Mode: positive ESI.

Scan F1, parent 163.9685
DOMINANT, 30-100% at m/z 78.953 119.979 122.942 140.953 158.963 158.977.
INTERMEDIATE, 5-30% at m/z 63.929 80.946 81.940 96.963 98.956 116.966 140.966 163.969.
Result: Likely inorganic or metal-containing ion. RT 16.9 min.

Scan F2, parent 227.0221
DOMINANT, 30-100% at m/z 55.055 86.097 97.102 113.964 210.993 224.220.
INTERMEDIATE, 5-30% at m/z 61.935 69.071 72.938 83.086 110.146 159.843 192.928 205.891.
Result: No annotation. RT 16.0 min.

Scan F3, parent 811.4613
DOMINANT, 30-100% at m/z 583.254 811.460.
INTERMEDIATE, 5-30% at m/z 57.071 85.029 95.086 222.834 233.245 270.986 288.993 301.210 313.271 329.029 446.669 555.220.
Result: Low-mass fragments fit 95.086 C7H11+, 85.029 C4H5O2+. RT 15.2 min.

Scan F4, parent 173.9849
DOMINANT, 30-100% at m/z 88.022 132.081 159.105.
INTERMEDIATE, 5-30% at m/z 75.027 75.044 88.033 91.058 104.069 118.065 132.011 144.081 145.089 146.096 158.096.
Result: No confident match or formula. RT 16.9 min.

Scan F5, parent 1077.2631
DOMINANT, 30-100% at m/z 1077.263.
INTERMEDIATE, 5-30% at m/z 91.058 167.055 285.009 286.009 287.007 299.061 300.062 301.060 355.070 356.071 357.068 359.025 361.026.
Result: Unassigned. RT 14.5 min.

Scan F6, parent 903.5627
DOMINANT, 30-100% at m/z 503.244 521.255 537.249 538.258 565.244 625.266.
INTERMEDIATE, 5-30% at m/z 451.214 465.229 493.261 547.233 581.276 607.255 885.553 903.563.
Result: [M+H]+ of C55H74N4O7; a weak lead is C=Cc1c(C)c2cc3nc(c4c5nc(cc6[nH]c(cc1[nH]2)c(C)c6CC)C(C)=C5C(=O)OC4(O)C(=O)OC)C(CCC(=O)OCC=C(C)CCCC(C)CCCC(C)CCCC(C)C)C3C or something close to it. Likely class: Tetrapyrroles and derivatives. RT 14.3 min.
Annotated peaks: 451.214 C28H27N4O2+ | 537.249 C32H33N4O4+ | 538.258 C29H36N3O7+ | 547.233 C30H33N3O7+• | 565.244 C33H33N4O5+ | 581.276 C34H37N4O5+ | 607.255 C35H35N4O6+ | 625.266 C35H37N4O7+ | 885.553 C55H73N4O6+ loss of H2O | 903.563 C55H75N4O7+ (precursor)
Possible structures for C55H74N4O7 [M+H]+ (probability): C=Cc1c(C)c2cc3nc(c4c5nc(cc6[nH]c(cc1[nH]2)c(C)c6CC)C(C)=C5C(=O)OC4(O)C(=O)OC)C(CCC(=O)OCC=C(C)CCCC(C)CCCC(C)CCCC(C)C)C3C (60%) | something else (40%)

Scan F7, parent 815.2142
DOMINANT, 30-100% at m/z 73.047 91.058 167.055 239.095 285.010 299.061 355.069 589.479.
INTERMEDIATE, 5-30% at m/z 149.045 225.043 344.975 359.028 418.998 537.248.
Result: Likely siloxane background ion. RT 14.3 min.

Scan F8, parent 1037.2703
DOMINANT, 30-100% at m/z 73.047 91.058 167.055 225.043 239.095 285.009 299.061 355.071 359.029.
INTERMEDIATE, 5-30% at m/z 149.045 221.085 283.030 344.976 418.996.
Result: Likely siloxane background ion. RT 15.1 min.

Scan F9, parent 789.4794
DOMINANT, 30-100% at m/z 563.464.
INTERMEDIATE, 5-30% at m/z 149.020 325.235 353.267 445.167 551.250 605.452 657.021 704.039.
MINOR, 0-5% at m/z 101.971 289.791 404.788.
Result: A weak lead: SQDG 30:0, C39H74O12S, [M+Na]+. RT 15.2 min.
Annotated peaks: 353.267 C19H38NaO4+ | 551.250 C23H44NaO11S+

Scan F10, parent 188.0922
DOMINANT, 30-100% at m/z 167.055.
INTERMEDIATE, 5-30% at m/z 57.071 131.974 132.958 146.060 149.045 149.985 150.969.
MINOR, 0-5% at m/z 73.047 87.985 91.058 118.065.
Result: Likely siloxane background ion. RT 17.0 min.

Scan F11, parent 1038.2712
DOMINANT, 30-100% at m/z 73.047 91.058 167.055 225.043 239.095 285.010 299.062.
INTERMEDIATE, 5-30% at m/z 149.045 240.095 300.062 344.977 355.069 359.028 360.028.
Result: Likely siloxane background ion. RT 14.4 min.

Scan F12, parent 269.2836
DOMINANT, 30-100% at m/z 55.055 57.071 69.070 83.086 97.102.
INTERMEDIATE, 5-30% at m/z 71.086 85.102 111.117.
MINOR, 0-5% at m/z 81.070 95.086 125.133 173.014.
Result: A weak lead: FOH 18:1, C18H36O, [M+H]+. RT 14.2 min.
Annotated peaks: 55.055 C4H7+ | 57.071 C4H9+ | 69.070 C5H9+ | 71.086 C5H11+ loss of C13H26O | 81.070 C6H9+ loss of C12H28O | 83.086 C6H11+ loss of C12H26O | 85.102 C6H13+ loss of C12H24O | 95.086 C7H11+ loss of C11H26O | 97.102 C7H13+ loss of C11H24O | 111.117 C8H15+ loss of C10H22O

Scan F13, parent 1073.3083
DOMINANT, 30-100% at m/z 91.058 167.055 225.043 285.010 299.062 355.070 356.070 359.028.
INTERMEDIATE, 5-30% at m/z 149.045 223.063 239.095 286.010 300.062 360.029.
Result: Likely siloxane background ion. RT 15.1 min.

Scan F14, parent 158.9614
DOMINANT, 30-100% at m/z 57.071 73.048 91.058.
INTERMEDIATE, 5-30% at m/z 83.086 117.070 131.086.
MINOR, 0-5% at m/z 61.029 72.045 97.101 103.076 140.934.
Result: Unknown. RT 16.6 min.

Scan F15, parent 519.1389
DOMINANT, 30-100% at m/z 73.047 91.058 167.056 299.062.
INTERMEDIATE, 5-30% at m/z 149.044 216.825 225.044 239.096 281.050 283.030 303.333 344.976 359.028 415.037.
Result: Likely siloxane background ion. RT 15.1 min.

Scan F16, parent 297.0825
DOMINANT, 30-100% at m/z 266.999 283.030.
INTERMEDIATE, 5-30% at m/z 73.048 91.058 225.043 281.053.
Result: Reads as iron adduct ion (FeC10H25O4S+). RT 15.9 min.

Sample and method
Sample origin: Mastigocladus laminosus SAG 4.840
Instrument: Q Exactive HF
Material: culture supernatant
Setting: shaking flask culture
Extract: solid phase extraction
Dataset: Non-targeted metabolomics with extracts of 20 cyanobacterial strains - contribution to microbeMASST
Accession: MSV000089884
